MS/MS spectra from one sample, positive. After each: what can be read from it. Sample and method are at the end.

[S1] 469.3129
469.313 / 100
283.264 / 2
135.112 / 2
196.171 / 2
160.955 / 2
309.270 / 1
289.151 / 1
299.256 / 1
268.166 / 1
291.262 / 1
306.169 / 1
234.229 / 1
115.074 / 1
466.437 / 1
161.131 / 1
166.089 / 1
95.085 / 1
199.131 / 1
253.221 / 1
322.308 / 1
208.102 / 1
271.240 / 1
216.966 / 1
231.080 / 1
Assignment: Ion formula probably C26H45O7+. This scan alone may not settle the call. RT = 7.5 min

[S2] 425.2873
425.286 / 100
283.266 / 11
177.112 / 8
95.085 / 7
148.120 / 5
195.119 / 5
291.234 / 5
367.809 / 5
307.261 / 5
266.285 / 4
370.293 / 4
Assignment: Ion formula probably C24H41O6+. This scan alone may not settle the call. RT = 7.5 min

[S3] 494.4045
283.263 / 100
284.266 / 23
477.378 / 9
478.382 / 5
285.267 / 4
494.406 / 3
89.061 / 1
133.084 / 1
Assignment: Ion formula C26H56NO7+; adduct and structure open. Some main peaks are unassigned, so the spectrum may be mixed. RT = 7.6 min

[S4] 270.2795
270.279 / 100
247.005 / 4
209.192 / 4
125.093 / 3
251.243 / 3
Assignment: Ion formula probably C17H36NO+. RT = 7.6 min

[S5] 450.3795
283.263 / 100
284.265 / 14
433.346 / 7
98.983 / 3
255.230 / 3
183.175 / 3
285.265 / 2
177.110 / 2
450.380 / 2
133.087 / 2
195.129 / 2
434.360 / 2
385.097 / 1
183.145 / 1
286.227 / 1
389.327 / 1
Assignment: Ion formula C24H52NO6+; adduct and structure open. Some main peaks are unassigned, so the spectrum may be mixed. RT = 7.6 min

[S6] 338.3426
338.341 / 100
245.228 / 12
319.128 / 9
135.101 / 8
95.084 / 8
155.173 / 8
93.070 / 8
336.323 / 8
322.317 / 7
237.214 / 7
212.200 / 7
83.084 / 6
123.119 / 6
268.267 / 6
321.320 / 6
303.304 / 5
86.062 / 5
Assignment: Ion formula C22H44NO+; adduct and structure open. This scan alone may not settle the call. RT = 7.7 min

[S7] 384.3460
338.340 / 100 <C22H44NO+ (loss of CH2O2)>
339.342 / 26
97.100 / 18
109.100 / 16
149.125 / 13
345.838 / 10
282.187 / 7
137.134 / 7
143.149 / 7
132.096 / 7
114.093 / 7
262.270 / 7
368.045 / 7
321.316 / 6 <C22H41O+ (loss of CH5NO2)>
382.350 / 6
109.068 / 6
207.216 / 6
203.075 / 5
81.071 / 5
184.162 / 5
232.113 / 5
247.206 / 5
301.214 / 5
337.355 / 5
337.905 / 5
247.119 / 5
93.070 / 4 <C7H9+>
100.072 / 4
338.923 / 4
343.119 / 4
240.226 / 4
337.246 / 4
263.270 / 4
111.080 / 4
Assignment: Ion C23H46NO3+, likely [M+H]+ of C23H45NO3; structure open. Estimated probability 0.81. RT = 7.7 min.
Structure candidates for C23H45NO3 [M+H]+, most likely first: 5-(octadecylamino)-5-oxopentanoic acid, CCCCCCCCCCCCCCCCCCNC(=O)CCCC(=O)O, p=15%; none of these, p=85%

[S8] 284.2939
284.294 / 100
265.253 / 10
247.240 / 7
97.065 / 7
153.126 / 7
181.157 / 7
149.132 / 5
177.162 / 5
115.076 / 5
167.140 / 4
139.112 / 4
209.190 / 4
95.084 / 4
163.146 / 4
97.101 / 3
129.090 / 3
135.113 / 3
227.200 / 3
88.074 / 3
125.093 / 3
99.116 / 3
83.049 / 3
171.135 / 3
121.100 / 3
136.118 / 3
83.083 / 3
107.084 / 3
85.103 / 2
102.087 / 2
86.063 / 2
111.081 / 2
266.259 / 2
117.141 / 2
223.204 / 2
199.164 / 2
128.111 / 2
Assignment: Ion formula probably C18H38NO+. RT = 7.7 min

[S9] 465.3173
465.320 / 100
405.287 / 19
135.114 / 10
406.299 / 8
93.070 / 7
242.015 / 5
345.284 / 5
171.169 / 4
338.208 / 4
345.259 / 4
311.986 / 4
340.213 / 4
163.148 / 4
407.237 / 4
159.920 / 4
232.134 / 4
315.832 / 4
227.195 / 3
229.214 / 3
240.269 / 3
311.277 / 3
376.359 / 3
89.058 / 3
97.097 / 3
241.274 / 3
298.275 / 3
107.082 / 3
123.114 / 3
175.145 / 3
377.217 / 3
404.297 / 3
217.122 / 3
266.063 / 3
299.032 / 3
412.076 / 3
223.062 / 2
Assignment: Ion formula probably C25H46NaO6+. This scan alone may not settle the call. RT = 7.7 min

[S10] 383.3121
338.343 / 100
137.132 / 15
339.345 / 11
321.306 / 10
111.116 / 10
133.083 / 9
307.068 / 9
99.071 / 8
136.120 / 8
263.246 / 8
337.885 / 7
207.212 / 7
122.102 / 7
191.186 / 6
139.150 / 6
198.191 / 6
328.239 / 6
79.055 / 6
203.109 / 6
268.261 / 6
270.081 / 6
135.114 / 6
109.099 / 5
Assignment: Ion formula probably C21H44NaO4+. This ion alone may not settle the call. Some main peaks are unassigned, so the spectrum may be mixed. RT = 7.7 min

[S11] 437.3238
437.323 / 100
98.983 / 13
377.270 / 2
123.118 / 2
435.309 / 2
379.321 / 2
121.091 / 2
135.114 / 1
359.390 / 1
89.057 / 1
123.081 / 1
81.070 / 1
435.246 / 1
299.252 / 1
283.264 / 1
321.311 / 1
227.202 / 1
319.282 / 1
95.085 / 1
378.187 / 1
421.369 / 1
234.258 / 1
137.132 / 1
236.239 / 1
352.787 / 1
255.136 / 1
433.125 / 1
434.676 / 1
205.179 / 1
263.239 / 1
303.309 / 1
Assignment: Fragments with one fitting formula: 137.132 C10H17+, 95.085 C7H11+, 81.070 C6H9+. RT = 7.7 min

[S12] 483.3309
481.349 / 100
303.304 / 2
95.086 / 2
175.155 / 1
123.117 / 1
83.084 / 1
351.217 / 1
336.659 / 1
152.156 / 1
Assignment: Ion formula probably C27H47O7+. This ion alone may not settle the call. Some main peaks are unassigned, so the spectrum may be mixed. RT = 7.8 min

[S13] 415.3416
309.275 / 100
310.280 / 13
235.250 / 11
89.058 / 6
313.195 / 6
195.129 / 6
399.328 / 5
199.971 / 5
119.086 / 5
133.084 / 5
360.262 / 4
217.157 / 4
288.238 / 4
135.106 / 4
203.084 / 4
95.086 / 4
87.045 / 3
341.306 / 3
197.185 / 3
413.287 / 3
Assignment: Ion formula C24H47O5+; adduct and structure open. This scan alone may not settle the call. Some main peaks are unassigned, so the spectrum may be mixed. RT = 7.8 min

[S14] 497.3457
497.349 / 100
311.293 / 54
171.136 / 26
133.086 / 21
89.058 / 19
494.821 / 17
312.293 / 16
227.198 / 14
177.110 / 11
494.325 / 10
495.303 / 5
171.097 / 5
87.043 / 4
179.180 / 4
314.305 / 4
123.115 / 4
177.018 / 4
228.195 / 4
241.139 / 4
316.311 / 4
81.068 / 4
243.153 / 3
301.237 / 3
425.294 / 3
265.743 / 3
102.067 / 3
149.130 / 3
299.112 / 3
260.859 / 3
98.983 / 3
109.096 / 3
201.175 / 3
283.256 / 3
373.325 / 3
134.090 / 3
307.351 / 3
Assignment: Ion formula probably C28H49O7+. This scan alone may not settle the call. RT = 7.9 min

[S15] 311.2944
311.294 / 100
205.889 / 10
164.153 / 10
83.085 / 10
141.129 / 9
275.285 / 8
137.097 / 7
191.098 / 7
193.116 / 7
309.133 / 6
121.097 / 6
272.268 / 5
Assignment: Ion C20H39O2+, likely [M+H]+ of C20H38O2; structure open. RT = 7.9 min

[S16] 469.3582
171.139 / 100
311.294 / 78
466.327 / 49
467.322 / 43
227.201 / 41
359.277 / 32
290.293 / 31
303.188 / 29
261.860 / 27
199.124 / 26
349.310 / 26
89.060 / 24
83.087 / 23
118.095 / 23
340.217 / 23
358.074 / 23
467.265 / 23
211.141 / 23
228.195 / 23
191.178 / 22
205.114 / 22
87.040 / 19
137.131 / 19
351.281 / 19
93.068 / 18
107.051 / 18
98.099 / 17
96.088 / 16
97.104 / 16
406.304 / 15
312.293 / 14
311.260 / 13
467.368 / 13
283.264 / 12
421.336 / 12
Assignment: Fragments with one fitting formula: 171.139 C10H19O2+, 89.060 C4H9O2+. Often a marker: 89.060 (polyethylene glycol unit); isomers are possible. RT = 7.9 min

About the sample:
Source: Homo sapiens
Mass spectrometer: maXis
Study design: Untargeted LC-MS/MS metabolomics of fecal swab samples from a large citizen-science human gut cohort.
Material: feces
Extract: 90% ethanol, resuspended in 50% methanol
Study: AmericanGut3K dataset
